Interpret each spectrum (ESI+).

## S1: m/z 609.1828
+++ (over 50%): m/z 383.0759 [C20H15O8+] 427.1027 [C22H19O9+] 463.1257 [C22H23O11+]
++ (15 to 50%): m/z 85.0290 [C4H5O2+] 301.0706 [C16H13O6+] 327.0508 [C17H11O7+] 329.0661 [C17H13O7+] 343.0815 [C18H15O7+] 359.0757 [C18H15O8+] 409.0943 445.1169 [C15H25O15+]
+ (up to 15%): m/z 71.0498 [C4H7O+] 81.0743 129.0551 [C6H9O3+] 192.8320 212.9911 218.9160 299.0548 341.0646 367.0809 [C20H15O7+] 373.0518 401.0856 [C20H17O9+] 411.1074 [C22H19O8+]
Interpretation: [M+H]+ of C28H32O15; a weak lead is COc1cc(-c2cc(=O)c3c(O)c(C4OC(CO)C(O)C(O)C4OC4OC(C)C(O)C(O)C4O)c(O)cc3o2)ccc1O or something close to it. Class: Flavonoids. Estimated probability 0.51. Observed at 4.9 min.

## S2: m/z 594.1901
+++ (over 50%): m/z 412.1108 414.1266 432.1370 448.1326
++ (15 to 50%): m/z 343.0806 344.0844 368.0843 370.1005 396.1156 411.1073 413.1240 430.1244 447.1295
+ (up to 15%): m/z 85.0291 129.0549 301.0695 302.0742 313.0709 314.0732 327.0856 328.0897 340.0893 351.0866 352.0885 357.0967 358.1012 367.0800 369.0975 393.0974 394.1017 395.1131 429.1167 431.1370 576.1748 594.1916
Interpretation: Best ion formula, uncertain: C28H33O14+. What was isolated is the M+1 isotope of that ion. Observed at 4.9 min.

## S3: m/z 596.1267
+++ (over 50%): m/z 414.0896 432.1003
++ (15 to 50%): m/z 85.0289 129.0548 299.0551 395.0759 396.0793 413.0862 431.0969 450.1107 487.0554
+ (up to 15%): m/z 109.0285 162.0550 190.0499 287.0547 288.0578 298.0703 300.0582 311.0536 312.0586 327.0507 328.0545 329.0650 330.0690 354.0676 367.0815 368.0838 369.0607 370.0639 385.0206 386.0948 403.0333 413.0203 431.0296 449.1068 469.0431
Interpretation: Tentative formulas, best first: C22H30NO16S+ 0.17. Small ions: 129.0548 C6H9O3+, 85.0289 C4H5O2+. Observed at 4.9 min.

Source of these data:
Organism or sample type: Schizachyrium scoparium
MS platform: Orbitrap Fusion
Study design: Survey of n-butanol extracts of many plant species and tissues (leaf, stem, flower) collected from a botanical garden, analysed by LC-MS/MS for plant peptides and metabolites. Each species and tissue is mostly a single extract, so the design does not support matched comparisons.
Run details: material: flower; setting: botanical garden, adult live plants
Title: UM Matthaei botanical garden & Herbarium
